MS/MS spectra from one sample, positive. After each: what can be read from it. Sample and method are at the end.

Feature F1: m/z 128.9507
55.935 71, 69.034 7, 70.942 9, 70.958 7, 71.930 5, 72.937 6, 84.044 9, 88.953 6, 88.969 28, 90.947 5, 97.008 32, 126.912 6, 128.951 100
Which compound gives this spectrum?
Reads as inorganic or metal-containing ion. Confidence 0.80. Elutes at 163 s.

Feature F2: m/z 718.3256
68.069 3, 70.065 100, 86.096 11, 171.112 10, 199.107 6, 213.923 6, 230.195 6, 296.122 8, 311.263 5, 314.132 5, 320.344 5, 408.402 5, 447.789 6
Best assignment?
Likely formula C29H47N7O14 ([M+H]+, ion C29H48N7O14+). Confidence 0.74. Elutes at 163 s.
Peaks:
  70.065 C4H8N+
  86.096 C5H12N+
  171.112 C8H15N2O2+
  199.107 C9H15N2O3+

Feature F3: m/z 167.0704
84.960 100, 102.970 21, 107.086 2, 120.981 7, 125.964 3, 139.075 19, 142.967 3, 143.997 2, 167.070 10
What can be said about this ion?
Tentative composition C9H11O3+. The call may need more than this one scan. Much of the strong signal is not assigned to this ion. Elutes at 167 s.

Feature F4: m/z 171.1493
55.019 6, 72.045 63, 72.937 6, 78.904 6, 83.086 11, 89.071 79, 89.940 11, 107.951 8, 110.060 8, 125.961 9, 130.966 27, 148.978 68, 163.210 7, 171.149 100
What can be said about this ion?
[M+H]+ of C9H18N2O; best candidate, uncertain: 3-Cyclohexyl-1,1-dimethylurea, CN(C)C(=O)NC1CCCCC1. Confidence 0.59. Elutes at 167 s.
Chance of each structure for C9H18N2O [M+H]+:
  3-Cyclohexyl-1,1-dimethylurea, CN(C)C(=O)NC1CCCCC1 59%
  other 41%
Peaks:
  55.019 C3H3O+
  72.045 C3H6NO+ loss of C6H13N
  83.086 C6H11+ loss of C3H8N2O
  89.071 C3H9N2O+ loss of C6H10
  171.149 C9H19N2O+ precursor

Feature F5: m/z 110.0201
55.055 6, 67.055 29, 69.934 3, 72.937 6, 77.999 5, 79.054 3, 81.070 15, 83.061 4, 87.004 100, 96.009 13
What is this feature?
Unknown. Elutes at 168 s.

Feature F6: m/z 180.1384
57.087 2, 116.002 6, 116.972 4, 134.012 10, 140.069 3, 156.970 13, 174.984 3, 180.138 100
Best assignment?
Tentative composition C11H18NO+. This scan alone may not settle the call. Elutes at 171 s.

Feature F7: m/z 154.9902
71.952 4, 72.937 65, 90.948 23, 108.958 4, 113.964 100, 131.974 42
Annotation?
Reads as inorganic or metal-containing ion. Confidence 0.80. Elutes at 172 s.

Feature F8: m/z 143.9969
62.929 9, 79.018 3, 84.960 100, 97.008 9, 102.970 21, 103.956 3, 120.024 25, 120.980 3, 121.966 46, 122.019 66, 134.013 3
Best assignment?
Reads as inorganic or metal-containing ion. This scan alone may not settle the call. Confidence 0.78. Elutes at 176 s.

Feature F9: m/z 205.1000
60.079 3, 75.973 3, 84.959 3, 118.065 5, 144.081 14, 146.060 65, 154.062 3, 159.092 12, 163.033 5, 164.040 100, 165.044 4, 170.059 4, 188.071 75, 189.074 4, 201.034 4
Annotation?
Unknown. Elutes at 177 s.

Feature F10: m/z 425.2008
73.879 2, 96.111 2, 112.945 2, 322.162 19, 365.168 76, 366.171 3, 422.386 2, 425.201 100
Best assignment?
Formula candidates: C23H29N4O2S+, score 0.18. Elutes at 178 s.

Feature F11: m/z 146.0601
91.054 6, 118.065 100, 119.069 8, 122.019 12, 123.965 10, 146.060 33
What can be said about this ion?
The ion is C9H8NO+. This scan alone may not settle the call. Confidence 0.98. Elutes at 179 s.
Peaks:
  91.054 C7H7+ loss of C2HNO
  118.065 C8H8N+ loss of CO
  146.060 C9H8NO+ precursor

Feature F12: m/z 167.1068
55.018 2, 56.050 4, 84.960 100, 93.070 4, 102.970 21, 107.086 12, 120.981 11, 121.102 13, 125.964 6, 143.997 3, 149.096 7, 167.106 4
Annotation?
The ion is C10H15O2+. Much of the strong signal is not assigned to this ion. Elutes at 184 s.

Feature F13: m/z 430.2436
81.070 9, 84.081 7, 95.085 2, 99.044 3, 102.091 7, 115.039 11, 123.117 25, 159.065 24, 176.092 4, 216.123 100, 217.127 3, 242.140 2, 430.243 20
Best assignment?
Likely COC(=O)CCC(=O)OCCN1C(C)(C)CC(OC(=O)CCC(=O)OC)CC1(C)C (C21H35NO8, [M+H]+). Confidence 0.78. Elutes at 187 s.
Chance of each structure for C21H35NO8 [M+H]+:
  COC(=O)CCC(=O)OCCN1C(C)(C)CC(OC(=O)CCC(=O)OC)CC1(C)C 78%
  other 22%
Peaks:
  81.070 C6H9+
  84.081 C5H10N+ tetrahydropyridinium (piperidine type)
  102.091 C5H12NO+
  115.039 C5H7O3+
  123.117 C9H15+
  159.065 C7H11O4+
  176.092 C7H14NO4+
  216.123 C10H18NO4+
  430.243 C21H36NO8+ precursor

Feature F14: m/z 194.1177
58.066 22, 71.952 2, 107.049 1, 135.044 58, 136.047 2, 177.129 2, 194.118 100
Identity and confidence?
[M]+ of C11H16NO2; best candidate, uncertain: (4-carboxyphenyl)methyl-trimethylazanium, C[N+](C)(C)Cc1ccc(C(=O)O)cc1. Confidence 0.58. Elutes at 191 s.
Chance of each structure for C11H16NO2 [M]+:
  (4-carboxyphenyl)methyl-trimethylazanium, C[N+](C)(C)Cc1ccc(C(=O)O)cc1 58%
  (3-carboxyphenyl)methyl-trimethylazanium, C[N+](C)(C)Cc1cccc(C(=O)O)c1 6%
  other 36%
Peaks:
  58.066 C3H8N+
  135.044 C8H7O2+ loss of C3H9N
  194.118 C11H16NO2+ precursor

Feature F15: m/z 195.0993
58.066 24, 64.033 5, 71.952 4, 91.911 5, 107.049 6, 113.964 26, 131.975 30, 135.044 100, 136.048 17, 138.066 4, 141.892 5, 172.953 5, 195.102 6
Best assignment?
Small ions: 58.066 C3H8N+. Elutes at 192 s.

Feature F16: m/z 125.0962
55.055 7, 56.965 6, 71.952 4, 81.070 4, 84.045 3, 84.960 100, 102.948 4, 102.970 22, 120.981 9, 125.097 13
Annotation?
Tentative composition C8H13O+. The call may need more than this one scan. Much of the strong signal is not assigned to this ion. Elutes at 195 s.

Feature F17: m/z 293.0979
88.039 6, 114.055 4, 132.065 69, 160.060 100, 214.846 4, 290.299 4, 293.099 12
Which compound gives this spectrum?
Likely EDTA, O=C(O)CN(CCN(CC(=O)O)CC(=O)O)CC(=O)O or a close isomer (C10H16N2O8, [M+H]+). Class: Carboxylic acids and derivatives. Confidence 0.85. Elutes at 197 s.
Chance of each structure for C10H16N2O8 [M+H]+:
  EDTA, O=C(O)CN(CCN(CC(=O)O)CC(=O)O)CC(=O)O 47%
  other 53%
Peaks:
  88.039 C3H6NO2+
  114.055 C5H8NO2+
  132.065 C5H10NO3+
  160.060 C6H10NO4+
  293.099 C10H17N2O8+ precursor

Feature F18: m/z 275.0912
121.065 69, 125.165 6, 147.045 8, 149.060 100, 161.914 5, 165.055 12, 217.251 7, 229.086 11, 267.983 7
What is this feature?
[M+H]+ of C15H14O5; a weak lead is 5'-Hydroxy-O-desmethylangolensin, CC(C(=O)c1cc(O)c(O)cc1O)c1ccc(O)cc1 or something close to it. Class: Stilbenes. Confidence 0.51. Elutes at 197 s.
Chance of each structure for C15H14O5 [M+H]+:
  6'-Hydroxy-O-desmethylangolensin, CC(C(=O)c1c(O)cc(O)cc1O)c1ccc(O)cc1 27%
  3'-Hydroxy-O-desmethylangolensin, CC(C(=O)c1ccc(O)c(O)c1O)c1ccc(O)cc1 17%
  5'-Hydroxy-O-desmethylangolensin, CC(C(=O)c1cc(O)c(O)cc1O)c1ccc(O)cc1 14%
  2,5-dihydroxy-4-[1-(4-hydroxyphenyl)ethyl]benzoic acid, CC(c1ccc(O)cc1)c1cc(O)c(C(=O)O)cc1O 4%
  other 38%
Peaks:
  121.065 C8H9O+
  147.045 C9H7O2+
  149.060 C9H9O2+
  165.055 C9H9O3+
  229.086 C14H13O3+ loss of CH2O2

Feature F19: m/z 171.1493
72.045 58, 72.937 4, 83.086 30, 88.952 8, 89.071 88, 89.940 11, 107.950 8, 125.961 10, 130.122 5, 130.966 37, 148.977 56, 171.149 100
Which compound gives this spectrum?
[M+H]+ of C9H18N2O; best candidate, uncertain: 3-Cyclohexyl-1,1-dimethylurea, CN(C)C(=O)NC1CCCCC1. Confidence 0.59. Elutes at 198 s.
Chance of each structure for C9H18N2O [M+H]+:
  3-Cyclohexyl-1,1-dimethylurea, CN(C)C(=O)NC1CCCCC1 59%
  other 41%
Peaks:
  72.045 C3H6NO+ loss of C6H13N
  83.086 C6H11+ loss of C3H8N2O
  89.071 C3H9N2O+ loss of C6H10
  130.122 C7H16NO+ loss of C2H3N
  171.149 C9H19N2O+ precursor

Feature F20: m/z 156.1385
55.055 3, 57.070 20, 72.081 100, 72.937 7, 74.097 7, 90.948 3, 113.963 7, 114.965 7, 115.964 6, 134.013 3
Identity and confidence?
Likely formula C9H17NO ([M+H]+, ion C9H18NO+). Confidence 0.71. Elutes at 202 s.
Peaks:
  57.070 C4H9+ loss of C5H9NO
  72.081 C4H10N+ loss of C5H8O
  74.097 C4H12N+ loss of C5H6O

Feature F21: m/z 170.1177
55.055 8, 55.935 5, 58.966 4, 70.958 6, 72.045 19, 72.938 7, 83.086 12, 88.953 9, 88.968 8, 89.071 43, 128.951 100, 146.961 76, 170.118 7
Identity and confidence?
The ion is C9H16NO2+. Much of the strong signal is not assigned to this ion. Elutes at 203 s.

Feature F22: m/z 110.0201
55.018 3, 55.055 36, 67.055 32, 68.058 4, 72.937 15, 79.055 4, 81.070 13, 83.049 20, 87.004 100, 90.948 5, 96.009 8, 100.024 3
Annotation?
Likely magnesium adduct ion: MgC2H4N3O+. This scan alone may not settle the call. Confidence 0.90. Elutes at 206 s.

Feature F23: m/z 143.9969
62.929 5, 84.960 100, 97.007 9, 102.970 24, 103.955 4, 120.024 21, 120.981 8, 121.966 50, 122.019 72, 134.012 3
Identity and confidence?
Reads as inorganic or metal-containing ion. This scan alone may not settle the call. Confidence 0.78. Elutes at 207 s.

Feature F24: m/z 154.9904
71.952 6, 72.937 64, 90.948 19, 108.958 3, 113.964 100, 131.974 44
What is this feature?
Reads as inorganic or metal-containing ion. Confidence 0.80. Elutes at 208 s.

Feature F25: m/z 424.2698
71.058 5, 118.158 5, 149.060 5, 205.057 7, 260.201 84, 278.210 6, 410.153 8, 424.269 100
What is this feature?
Tentative composition C23H38NO6+. Confidence 0.69. Elutes at 213 s.
Peaks:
  149.060 C9H9O2+
  260.201 C17H26NO+
  424.269 C23H38NO6+ precursor

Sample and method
Source: Mus musculus
Acquired on: Q Exactive
Study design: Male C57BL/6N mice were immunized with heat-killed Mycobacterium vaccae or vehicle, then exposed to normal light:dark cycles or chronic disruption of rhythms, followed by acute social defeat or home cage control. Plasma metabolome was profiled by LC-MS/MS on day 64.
Material: blood plasma
Latitude and longitude as deposited: 40.10 N, 107.25 W
Time: day 64
Setting: chronic disruption of rhythms
Treatment: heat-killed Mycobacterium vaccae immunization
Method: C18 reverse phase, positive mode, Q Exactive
Social defeat: yes
Strain: C57BL/6N
Title: ONR Primary - plasma
Tags: GNPS, sleep, metabolomics
